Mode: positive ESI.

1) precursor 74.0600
strong: [74.0602 [C3H8NO+ precursor], 57.0701, 57.0337 [C3H5O+ loss of NH3], 56.0497 [C3H6N+ loss of H2O]]
Annotation: [M+H]+ of C3H7NO; best candidate, uncertain: Aminoacetone, CC(=O)CN. The spectrum may be mixed. Eluted at 7.7 min. CE 57.
Candidates for C3H7NO [M+H]+, with the chance of each: Aminoacetone, CC(=O)CN: 51%; other: 49%

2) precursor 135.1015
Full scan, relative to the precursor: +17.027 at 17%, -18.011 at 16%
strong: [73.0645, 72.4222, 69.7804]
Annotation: The ion is C6H15O3+. This scan alone may not settle the call. Eluted at 7.9 min. CE 57.

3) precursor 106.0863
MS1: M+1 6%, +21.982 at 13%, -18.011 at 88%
weak: [93.5675]
strong: [106.0862 [C4H12NO2+ precursor], 88.0758 [C4H10NO+ loss of H2O], 70.0652 [C4H8N+ loss of 2 H2O]]
Annotation: [M+H]+ of C4H11NO2, probably Diethanolamine, OCCNCCO. Class: Organonitrogen compounds. Eluted at 7.8 min. CE 57.
Candidates for C4H11NO2 [M+H]+, with the chance of each: Diethanolamine, OCCNCCO: 87%; other: 13%

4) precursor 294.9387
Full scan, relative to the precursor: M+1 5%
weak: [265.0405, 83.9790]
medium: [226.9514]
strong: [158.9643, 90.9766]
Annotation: Reads as inorganic or metal-containing ion. Eluted at 7.7 min. CE 57.

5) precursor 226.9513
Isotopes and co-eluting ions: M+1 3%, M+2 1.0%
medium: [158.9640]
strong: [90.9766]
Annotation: Reads as salt cluster ion (C3HO4F3Na3+). Eluted at 7.7 min. CE 57.

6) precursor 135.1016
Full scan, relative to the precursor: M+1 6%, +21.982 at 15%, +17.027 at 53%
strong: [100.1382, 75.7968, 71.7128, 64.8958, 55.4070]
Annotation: The ion is C6H15O3+. This scan alone may not settle the call. Some main peaks are unassigned, so the spectrum may be mixed. Eluted at 7.7 min. CE 57.

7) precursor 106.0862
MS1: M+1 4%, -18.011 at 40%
weak: [93.5667, 66.3812]
strong: [106.0863 [C4H12NO2+ precursor], 88.0757 [C4H10NO+ loss of H2O], 70.0652 [C4H8N+ loss of 2 H2O]]
Annotation: [M+H]+ of C4H11NO2, probably Diethanolamine, OCCNCCO. Class: Organonitrogen compounds. Eluted at 8.0 min. CE 57.
Candidates for C4H11NO2 [M+H]+, with the chance of each: Diethanolamine, OCCNCCO: 87%; other: 13%

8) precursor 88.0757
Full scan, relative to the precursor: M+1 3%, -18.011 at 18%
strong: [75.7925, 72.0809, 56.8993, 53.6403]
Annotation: The ion is C4H10NO+. Some main peaks are unassigned, so the spectrum may be mixed. Eluted at 7.8 min. CE 57.

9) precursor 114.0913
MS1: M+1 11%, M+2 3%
weak: [97.7399, 69.5085]
medium: [74.0963, 72.0444 [C3H6NO+ loss of C3H6]]
strong: [70.0651 [C4H8N+ loss of C2H4O]]
Annotation: C6H12NO+; most likely C6H11NO as [M+H]+. No structure assigned. Eluted at 7.9 min. CE 57.
Candidates for C6H11NO [M+H]+, with the chance of each: 2,4,5-trimethyl-2,5-dihydro-1,3-oxazole, CC1=NC(C)OC1C: 11%; other: 89%

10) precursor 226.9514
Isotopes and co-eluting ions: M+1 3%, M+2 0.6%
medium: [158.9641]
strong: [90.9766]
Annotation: Reads as salt cluster ion (C3HO4F3Na3+). Eluted at 7.8 min. CE 57.

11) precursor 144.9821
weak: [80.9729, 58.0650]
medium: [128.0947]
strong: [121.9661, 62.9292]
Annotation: Reads as inorganic or metal-containing ion. Eluted at 8.0 min. CE 57.

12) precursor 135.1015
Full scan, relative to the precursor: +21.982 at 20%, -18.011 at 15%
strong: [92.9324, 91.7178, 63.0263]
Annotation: The ion is C6H15O3+. This scan alone may not settle the call. Some main peaks are unassigned, so the spectrum may be mixed. Eluted at 7.8 min. CE 57.

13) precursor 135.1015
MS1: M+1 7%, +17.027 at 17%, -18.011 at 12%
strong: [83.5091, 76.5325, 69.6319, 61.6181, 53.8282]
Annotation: The ion is C6H15O3+. This scan alone may not settle the call. Some main peaks are unassigned, so the spectrum may be mixed. Eluted at 7.9 min. CE 57.

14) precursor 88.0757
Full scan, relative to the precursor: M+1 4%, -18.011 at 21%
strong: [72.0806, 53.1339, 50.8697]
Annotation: The ion is C4H10NO+. This scan alone may not settle the call. Some main peaks are unassigned, so the spectrum may be mixed. Eluted at 8.0 min. CE 57.

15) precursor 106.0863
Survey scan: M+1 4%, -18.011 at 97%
weak: [88.7871, 73.5403]
strong: [106.0863 [C4H12NO2+ precursor], 88.0758 [C4H10NO+ loss of H2O], 70.0652 [C4H8N+ loss of 2 H2O]]
Annotation: [M+H]+ of C4H11NO2, probably Diethanolamine, OCCNCCO. Class: Organonitrogen compounds. Eluted at 7.7 min. CE 57.
Candidates for C4H11NO2 [M+H]+, with the chance of each: Diethanolamine, OCCNCCO: 87%; other: 13%

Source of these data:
MS platform: Thermo Q Exactive HF hybrid Orbitrap
Run type: blank
Project: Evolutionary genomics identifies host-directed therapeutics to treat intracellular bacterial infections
